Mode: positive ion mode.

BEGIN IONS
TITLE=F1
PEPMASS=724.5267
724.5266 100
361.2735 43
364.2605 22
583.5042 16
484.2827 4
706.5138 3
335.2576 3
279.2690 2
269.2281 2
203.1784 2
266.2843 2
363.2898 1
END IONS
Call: Tentatively the lipid PE O-36:5 (C41H74NO7P, [M+H]+). (p = 0.59). RT 403 s.
Assigned peaks: 269.2281: C20H29+; 279.2690: C19H35O+; 335.2576: C21H35O3+; 361.2735: C23H37O3+; 364.2605: C18H39NO4P+; 484.2827: C25H43NO6P+; 706.5138: C41H73NO6P+ (loss of H2O); 724.5266: C41H75NO7P+ precursor

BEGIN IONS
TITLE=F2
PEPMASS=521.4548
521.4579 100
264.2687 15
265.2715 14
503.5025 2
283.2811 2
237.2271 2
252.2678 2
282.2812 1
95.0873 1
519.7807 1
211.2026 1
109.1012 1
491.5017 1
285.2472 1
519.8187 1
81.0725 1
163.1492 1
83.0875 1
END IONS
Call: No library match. Formula: undetermined. By mass alone: 163.1492 C12H19+, 109.1012 C8H13+. RT 418 s.

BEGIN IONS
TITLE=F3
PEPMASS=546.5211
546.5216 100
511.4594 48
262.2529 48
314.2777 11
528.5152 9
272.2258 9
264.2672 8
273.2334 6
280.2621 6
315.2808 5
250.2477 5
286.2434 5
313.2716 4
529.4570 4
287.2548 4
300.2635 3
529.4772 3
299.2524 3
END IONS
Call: Composition C36H68NO2+; not identified further. RT 424 s.

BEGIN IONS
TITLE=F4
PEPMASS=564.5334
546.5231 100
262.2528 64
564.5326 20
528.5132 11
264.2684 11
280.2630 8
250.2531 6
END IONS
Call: Tentatively the lipid Cer 36:2;O2 (C36H69NO3, [M+H]+). (p = 0.58). RT 424 s.
Assigned peaks: 250.2531: C17H32N+; 262.2528: C18H32N+; 264.2684: C18H34N+; 280.2630: C18H34NO+; 528.5132: C36H66NO+ (loss of 2 H2O); 546.5231: C36H68NO2+ (loss of H2O); 564.5326: C36H70NO3+ precursor

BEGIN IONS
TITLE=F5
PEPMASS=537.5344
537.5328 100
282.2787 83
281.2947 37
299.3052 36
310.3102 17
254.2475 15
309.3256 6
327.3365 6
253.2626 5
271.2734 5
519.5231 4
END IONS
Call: [M+H]+ of C34H68N2O2; a weak lead is N-[2-(hexadecanoylamino)ethyl]hexadecanamide, CCCCCCCCCCCCCCCC(=O)NCCNC(=O)CCCCCCCCCCCCCCC or something close to it. Likely class: Fatty Acyls. (p = 0.57). RT 429 s.
Chance of each structure for C34H68N2O2 [M+H]+: N-[2-(hexadecanoylamino)ethyl]hexadecanamide, CCCCCCCCCCCCCCCC(=O)NCCNC(=O)CCCCCCCCCCCCCCC (57%); CCCCCCCCCCCCCCCCCC(=O)NCCNC(=O)CCCCCCCCCCCCC (in silico) (4%); none of these (39%)
Assigned peaks: 253.2626: C16H33N2+; 254.2475: C16H32NO+; 271.2734: C16H35N2O+; 281.2947: C18H37N2+; 282.2787: C18H36NO+; 299.3052: C18H39N2O+; 309.3256: C20H41N2+; 310.3102: C20H40NO+; 327.3365: C20H43N2O+; 519.5231: C34H67N2O+ (loss of H2O); 537.5328: C34H69N2O2+ precursor

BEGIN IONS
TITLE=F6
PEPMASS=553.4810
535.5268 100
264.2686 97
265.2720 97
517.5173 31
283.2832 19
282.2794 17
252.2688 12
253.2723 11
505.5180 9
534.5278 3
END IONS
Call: Ion formula probably C34H65O5+. This ion alone may not settle the call. Some main peaks are unassigned, so the spectrum may be mixed. RT 431 s.

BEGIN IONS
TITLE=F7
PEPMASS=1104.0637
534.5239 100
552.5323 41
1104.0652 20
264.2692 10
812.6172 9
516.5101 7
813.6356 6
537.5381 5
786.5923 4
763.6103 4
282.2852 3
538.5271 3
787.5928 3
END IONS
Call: Ion formula probably C70H139N2O6+. Some main peaks are unassigned, so the spectrum may be mixed. RT 436 s.

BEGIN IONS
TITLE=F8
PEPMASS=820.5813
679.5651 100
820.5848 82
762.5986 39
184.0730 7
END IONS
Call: Ion formula probably C47H83NO8P+. RT 438 s.

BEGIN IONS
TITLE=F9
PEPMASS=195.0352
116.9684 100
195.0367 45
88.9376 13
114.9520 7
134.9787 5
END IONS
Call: Likely inorganic or metal-containing ion. (p = 0.80). RT 441 s.

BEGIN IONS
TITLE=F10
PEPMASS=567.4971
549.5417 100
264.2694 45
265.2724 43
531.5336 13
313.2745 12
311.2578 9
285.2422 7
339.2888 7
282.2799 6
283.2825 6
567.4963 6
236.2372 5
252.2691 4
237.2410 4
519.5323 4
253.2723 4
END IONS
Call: Composition C35H67O5+; not identified further. Some main peaks are unassigned, so the spectrum may be mixed. RT 449 s.

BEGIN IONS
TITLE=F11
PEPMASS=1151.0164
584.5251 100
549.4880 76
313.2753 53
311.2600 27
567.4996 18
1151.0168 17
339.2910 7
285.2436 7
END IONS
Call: Composition C70H136NO10+; not identified further. This ion alone may not settle the call. Some main peaks are unassigned, so the spectrum may be mixed. RT 454 s.

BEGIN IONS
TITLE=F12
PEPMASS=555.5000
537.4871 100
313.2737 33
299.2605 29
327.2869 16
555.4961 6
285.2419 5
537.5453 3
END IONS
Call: Ion formula probably C34H67O5+. This ion alone may not settle the call. (p = 0.77). RT 457 s.
Assigned peaks: 285.2419: C17H33O3+; 313.2737: C19H37O3+; 537.4871: C34H65O4+ (loss of H2O); 555.4961: C34H67O5+ precursor

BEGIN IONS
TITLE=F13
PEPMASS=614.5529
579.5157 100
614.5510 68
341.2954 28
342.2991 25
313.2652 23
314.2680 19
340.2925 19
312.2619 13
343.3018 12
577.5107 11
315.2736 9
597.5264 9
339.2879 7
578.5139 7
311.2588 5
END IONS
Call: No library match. Ranked ion formulas (unconfirmed): C40H72NO3+ (score 0.50, explains 54%). Assuming C40H72NO3+: main product ions: 597.5264 C40H69O3+, 579.5157 C40H67O2+, 342.2991 C20H40NO3+, 339.2879 C21H39O3+, 314.2680 C18H36NO3+, 311.2588 C19H35O3+. Neutral losses: H2O + NH3 to 579.5157. RT 458 s.

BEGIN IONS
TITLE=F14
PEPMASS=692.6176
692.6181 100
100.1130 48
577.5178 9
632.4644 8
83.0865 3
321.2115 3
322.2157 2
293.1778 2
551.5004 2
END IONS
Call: Ion C43H82NO5+, likely [M+H]+ of C43H81NO5; structure open. (p = 0.81). RT 458 s.
Assigned peaks: 83.0865: C6H11+; 100.1130: C6H14N+; 577.5178: C37H69O4+; 692.6181: C43H82NO5+ precursor

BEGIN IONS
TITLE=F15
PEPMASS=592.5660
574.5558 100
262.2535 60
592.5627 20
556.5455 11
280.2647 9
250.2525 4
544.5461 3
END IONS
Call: Tentatively the lipid Cer 38:2;O2 (C38H73NO3, [M+H]+). (p = 0.59). RT 459 s.
Assigned peaks: 250.2525: C17H32N+; 262.2535: C18H32N+; 280.2647: C18H34NO+; 556.5455: C38H70NO+ (loss of 2 H2O); 574.5558: C38H72NO2+ (loss of H2O); 592.5627: C38H74NO3+ precursor

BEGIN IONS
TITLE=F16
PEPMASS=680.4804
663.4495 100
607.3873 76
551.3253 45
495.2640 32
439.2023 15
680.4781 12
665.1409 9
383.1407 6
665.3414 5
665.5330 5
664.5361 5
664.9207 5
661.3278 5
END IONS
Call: Composition C42H67NO4P+; not identified further. This ion alone may not settle the call. RT 460 s.

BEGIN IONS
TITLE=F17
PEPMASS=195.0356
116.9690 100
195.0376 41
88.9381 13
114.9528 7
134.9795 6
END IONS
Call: Likely inorganic or metal-containing ion. (p = 0.80). RT 462 s.

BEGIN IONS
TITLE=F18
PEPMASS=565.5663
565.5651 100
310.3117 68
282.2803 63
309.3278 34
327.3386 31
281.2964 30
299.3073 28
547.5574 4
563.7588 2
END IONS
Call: Likely N-[2-(hexadecanoylamino)ethyl]octadecanamide, CCCCCCCCCCCCCCCCCC(=O)NCCNC(=O)CCCCCCCCCCCCCCC or a close isomer (C36H72N2O2, [M+H]+). Likely class: Fatty Acyls. (p = 0.73). RT 462 s.
Chance of each structure for C36H72N2O2 [M+H]+: N-[2-(hexadecanoylamino)ethyl]octadecanamide, CCCCCCCCCCCCCCCCCC(=O)NCCNC(=O)CCCCCCCCCCCCCCC (73%); none of these (27%)
Assigned peaks: 281.2964: C18H37N2+; 282.2803: C18H36NO+; 299.3073: C18H39N2O+; 309.3278: C20H41N2+; 310.3117: C20H40NO+; 327.3386: C20H43N2O+; 547.5574: C36H71N2O+ (loss of H2O); 565.5651: C36H73N2O2+ precursor

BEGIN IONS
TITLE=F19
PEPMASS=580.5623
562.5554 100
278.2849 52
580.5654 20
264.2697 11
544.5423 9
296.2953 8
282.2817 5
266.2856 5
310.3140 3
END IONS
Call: Tentatively the lipid Cer 37:1;O2 (C37H73NO3, [M+H]+). (p = 0.57). RT 462 s.
Assigned peaks: 264.2697: C18H34N+; 266.2856: C18H36N+; 278.2849: C19H36N+; 296.2953: C19H38NO+; 544.5423: C37H70NO+ (loss of 2 H2O); 562.5554: C37H72NO2+ (loss of H2O); 580.5654: C37H74NO3+ precursor

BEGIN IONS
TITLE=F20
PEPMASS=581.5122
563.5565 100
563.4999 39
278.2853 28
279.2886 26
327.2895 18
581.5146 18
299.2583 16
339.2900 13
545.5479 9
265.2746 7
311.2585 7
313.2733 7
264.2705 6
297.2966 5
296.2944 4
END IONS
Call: Ion formula probably C36H69O5+. Some main peaks are unassigned, so the spectrum may be mixed. RT 462 s.

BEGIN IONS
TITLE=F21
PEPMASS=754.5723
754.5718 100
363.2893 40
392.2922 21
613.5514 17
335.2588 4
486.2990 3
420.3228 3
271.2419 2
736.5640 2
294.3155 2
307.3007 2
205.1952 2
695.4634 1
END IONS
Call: Tentatively the lipid PE O-38:4 (C43H80NO7P, [M+H]+). (p = 0.59). RT 466 s.
Assigned peaks: 271.2419: C20H31+; 294.3155: C20H40N+; 307.3007: C21H39O+; 335.2588: C21H35O3+; 363.2893: C23H39O3+; 392.2922: C20H43NO4P+; 420.3228: C22H47NO4P+; 486.2990: C25H45NO6P+; 736.5640: C43H79NO6P+ (loss of H2O); 754.5718: C43H81NO7P+ precursor

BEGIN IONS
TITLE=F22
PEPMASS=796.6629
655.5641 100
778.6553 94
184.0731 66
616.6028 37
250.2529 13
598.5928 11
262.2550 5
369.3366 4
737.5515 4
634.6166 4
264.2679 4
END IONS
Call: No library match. Formula: undetermined. Neutral losses: H2O to 778.6553, C6H12O6 to 616.6028. RT 466 s.

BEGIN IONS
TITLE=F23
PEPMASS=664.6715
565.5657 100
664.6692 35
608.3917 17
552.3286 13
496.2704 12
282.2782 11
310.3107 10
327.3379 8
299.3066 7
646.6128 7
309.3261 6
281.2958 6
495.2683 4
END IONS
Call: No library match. Ranked ion formulas (unconfirmed): C42H86N3O2+ (score 0.10, explains 52%). RT 468 s.

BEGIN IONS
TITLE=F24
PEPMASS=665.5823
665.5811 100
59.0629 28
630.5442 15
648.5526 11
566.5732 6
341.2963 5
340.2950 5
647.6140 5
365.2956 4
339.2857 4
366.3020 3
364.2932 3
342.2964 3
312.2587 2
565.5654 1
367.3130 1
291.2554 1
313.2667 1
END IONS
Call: Composition C40H77N2O5+; not identified further. This ion alone may not settle the call. RT 473 s.

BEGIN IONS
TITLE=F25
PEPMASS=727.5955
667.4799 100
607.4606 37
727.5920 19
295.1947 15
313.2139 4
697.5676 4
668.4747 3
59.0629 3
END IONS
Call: Ion formula probably C45H79N2O5+. This ion alone may not settle the call. Some main peaks are unassigned, so the spectrum may be mixed. RT 475 s.

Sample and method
Species: Homo sapiens
Method: positive mode QTOF
Material: cultured liver cells
Strain: HepG2
Study: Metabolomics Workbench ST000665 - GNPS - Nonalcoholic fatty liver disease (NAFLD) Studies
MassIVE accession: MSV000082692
